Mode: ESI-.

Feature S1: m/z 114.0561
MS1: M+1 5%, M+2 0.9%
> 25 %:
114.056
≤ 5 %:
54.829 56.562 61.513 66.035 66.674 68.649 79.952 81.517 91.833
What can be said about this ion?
Ion formula C5H8NO2-; adduct and structure open. A better scan would help confirm this. RT 188 s. Energy setting: 40.

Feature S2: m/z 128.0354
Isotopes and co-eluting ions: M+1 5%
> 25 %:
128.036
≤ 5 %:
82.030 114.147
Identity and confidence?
Mass differences fit CH2O2 to 82.030. Ion formula C5H6NO3-; adduct and structure open. A better scan would help confirm this. (p = 0.98). RT 163 s. Energy setting: 40.

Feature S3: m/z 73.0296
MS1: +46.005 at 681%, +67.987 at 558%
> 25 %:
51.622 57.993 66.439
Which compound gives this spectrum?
Ion formula probably C3H5O2-. Possibly formed in the source. Some main peaks are unassigned, so the spectrum may be mixed. RT 223 s. Energy setting: 40.

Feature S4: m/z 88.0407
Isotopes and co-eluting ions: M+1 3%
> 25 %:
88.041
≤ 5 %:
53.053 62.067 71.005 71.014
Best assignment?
Mass differences fit NH3 to 71.014. Ion formula probably C3H6NO2-. RT 132 s. Energy setting: 40.

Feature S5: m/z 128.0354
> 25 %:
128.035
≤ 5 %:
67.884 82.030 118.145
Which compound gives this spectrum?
Mass differences fit CH2O2 to 82.030. Ion formula probably C5H6NO3-. (p = 0.77). RT 217 s. Energy setting: 40.

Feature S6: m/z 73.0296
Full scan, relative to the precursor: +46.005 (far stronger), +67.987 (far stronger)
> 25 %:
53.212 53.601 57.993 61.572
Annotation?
Ion formula probably C3H5O2-. Possibly formed in the source. Some main peaks are unassigned, so the spectrum may be mixed. RT 200 s. Energy setting: 40.

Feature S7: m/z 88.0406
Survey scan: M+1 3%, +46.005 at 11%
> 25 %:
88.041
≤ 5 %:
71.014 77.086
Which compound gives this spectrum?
Mass differences fit NH3 to 71.014. Ion formula probably C3H6NO2-. Possibly formed in the source. (p = 0.89). RT 230 s. Energy setting: 40.

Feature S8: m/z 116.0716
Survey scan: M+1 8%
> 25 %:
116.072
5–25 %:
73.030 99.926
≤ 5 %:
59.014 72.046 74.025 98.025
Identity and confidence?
Mass differences fit C3H6 to 74.025. Ion formula C5H10NO2-; adduct and structure open. RT 216 s. Energy setting: 40.

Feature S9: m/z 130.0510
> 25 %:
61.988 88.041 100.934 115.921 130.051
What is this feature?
Mass differences fit C2H2O to 88.041. Ion formula probably C5H8NO3-. Likely class: Carboxylic acids and derivatives. (p = 0.86) The spectrum may be mixed. RT 270 s. Energy setting: 40.

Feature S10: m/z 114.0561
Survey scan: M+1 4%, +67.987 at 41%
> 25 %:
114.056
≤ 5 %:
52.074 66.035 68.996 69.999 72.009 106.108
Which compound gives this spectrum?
Mass differences fit C3H6 to 72.009. Ion formula C5H8NO2-; adduct and structure open. A better scan would help confirm this. RT 255 s. Energy setting: 40.

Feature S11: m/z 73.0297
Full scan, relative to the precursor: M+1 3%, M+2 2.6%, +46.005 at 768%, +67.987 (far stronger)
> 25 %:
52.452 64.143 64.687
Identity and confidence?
Ion formula probably C3H5O2-. Possibly formed in the source. Some main peaks are unassigned, so the spectrum may be mixed. RT 189 s. Energy setting: 40.

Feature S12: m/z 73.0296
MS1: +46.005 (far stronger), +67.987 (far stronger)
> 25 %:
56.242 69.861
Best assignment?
Ion formula probably C3H5O2-. Possibly formed in the source. Some main peaks are unassigned, so the spectrum may be mixed. RT 246 s. Energy setting: 40.

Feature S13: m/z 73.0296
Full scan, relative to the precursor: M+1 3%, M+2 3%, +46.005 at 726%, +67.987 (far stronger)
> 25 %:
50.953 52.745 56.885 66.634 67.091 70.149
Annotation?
Ion formula probably C3H5O2-. Possibly formed in the source. Some main peaks are unassigned, so the spectrum may be mixed. RT 135 s. Energy setting: 40.

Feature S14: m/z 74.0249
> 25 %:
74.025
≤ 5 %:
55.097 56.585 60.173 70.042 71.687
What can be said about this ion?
Ion formula C2H4NO2-; adduct and structure open. Possibly formed in the source. RT 212 s. Energy setting: 40.

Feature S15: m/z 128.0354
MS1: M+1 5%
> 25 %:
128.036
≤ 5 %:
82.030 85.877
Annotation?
Mass differences fit CH2O2 to 82.030. Ion formula C5H6NO3-; adduct and structure open. Likely class: Carboxylic acids and derivatives. A better scan would help confirm this. (p = 0.98). RT 184 s. Energy setting: 40.

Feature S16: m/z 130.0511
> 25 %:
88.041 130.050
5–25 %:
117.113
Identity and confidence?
Mass differences fit C2H2O to 88.041. Ion formula C5H8NO3-; adduct and structure open. A better scan would help confirm this. (p = 0.97) The spectrum may be mixed. RT 180 s. Energy setting: 40.

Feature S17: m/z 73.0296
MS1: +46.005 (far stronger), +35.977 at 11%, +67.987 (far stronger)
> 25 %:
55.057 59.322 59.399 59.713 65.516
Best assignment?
Ion formula probably C3H5O2-. Possibly formed in the source. Some main peaks are unassigned, so the spectrum may be mixed. RT 257 s. Energy setting: 40.

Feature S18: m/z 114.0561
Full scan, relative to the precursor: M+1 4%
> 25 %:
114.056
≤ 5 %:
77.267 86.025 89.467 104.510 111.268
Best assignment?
Mass differences fit C2H4 to 86.025. Ion formula C5H8NO2-; adduct and structure open. A better scan would help confirm this. RT 198 s. Energy setting: 40.

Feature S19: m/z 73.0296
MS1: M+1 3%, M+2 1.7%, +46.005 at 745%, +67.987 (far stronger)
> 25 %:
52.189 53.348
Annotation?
Ion formula C3H5O2-; adduct and structure open. Possibly formed in the source. Some main peaks are unassigned, so the spectrum may be mixed. RT 178 s. Energy setting: 40.

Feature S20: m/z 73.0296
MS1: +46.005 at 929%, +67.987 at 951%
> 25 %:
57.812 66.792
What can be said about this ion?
Ion formula probably C3H5O2-. Possibly formed in the source. Some main peaks are unassigned, so the spectrum may be mixed. RT 235 s. Energy setting: 40.

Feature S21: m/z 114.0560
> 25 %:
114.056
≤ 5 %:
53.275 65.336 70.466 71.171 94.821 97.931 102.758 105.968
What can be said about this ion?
Ion formula C5H8NO2-; adduct and structure open. A better scan would help confirm this. RT 220 s. Energy setting: 40.

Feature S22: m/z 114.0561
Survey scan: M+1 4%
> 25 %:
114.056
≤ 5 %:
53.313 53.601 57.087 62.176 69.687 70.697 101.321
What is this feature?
Ion formula probably C5H8NO2-. A better scan would help confirm this. RT 166 s. Energy setting: 40.

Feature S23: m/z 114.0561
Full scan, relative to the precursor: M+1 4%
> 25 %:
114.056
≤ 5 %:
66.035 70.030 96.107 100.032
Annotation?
Ion formula probably C5H8NO2-. (p = 0.78). RT 145 s. Energy setting: 40.

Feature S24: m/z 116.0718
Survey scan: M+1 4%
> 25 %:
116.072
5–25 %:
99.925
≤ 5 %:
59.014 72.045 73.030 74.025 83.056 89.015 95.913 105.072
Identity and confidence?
Mass differences fit C3H6 to 74.025. Ion formula C5H10NO2-; adduct and structure open. RT 183 s. Energy setting: 40.

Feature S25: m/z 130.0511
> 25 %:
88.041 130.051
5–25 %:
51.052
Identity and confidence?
Mass differences fit C2H2O to 88.041. Ion formula C5H8NO3-; adduct and structure open. Likely class: Carboxylic acids and derivatives. A better scan would help confirm this. (p = 0.98) The spectrum may be mixed. RT 225 s. Energy setting: 40.

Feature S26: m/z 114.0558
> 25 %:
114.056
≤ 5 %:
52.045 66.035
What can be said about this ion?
Ion formula C5H8NO2-; adduct and structure open. A better scan would help confirm this. (p = 0.95). RT 209 s. Energy setting: 40.

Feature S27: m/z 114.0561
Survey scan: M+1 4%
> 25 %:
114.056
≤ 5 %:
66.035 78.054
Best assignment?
Ion formula C5H8NO2-; adduct and structure open. A better scan would help confirm this. (p = 0.98). RT 177 s. Energy setting: 40.

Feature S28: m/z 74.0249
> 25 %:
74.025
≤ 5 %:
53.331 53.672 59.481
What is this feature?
Ion formula probably C2H4NO2-. Possibly formed in the source. RT 269 s. Energy setting: 40.

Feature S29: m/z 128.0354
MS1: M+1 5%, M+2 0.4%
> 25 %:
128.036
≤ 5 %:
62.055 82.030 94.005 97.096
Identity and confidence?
Mass differences fit CH2O2 to 82.030. Ion formula probably C5H6NO3-. (p = 0.89). RT 141 s. Energy setting: 40.

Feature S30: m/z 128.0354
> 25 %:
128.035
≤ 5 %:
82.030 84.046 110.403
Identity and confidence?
Mass differences fit CO2 to 84.046, CH2O2 to 82.030. Ion formula C5H6NO3-; adduct and structure open. (p = 1.00). RT 207 s. Energy setting: 40.

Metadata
Sample origin: Mus musculus
MS platform: Thermo Q Exactive Orbitrap
Study design: Tests whether myeloid arginase-1 activity drives arginine depletion in the pancreatic tumor microenvironment. Orthotopic pancreatic tumors were grown in myeloid Arg1 knockout mice versus floxed controls, or in mice given the arginase inhibitor CB-1158 versus vehicle. Amino acids in tumor interstitial fluid were measured.
Material: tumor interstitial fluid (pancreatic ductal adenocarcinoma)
Genotype: myeloid Arg1 knockout (LysM-Cre; Arg1fl/fl)
Sample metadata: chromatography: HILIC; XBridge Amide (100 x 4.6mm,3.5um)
Dataset: HPLC-MS-MS analysis amino acid levels in PDAC IF samples upon arginase inhibition
Accession: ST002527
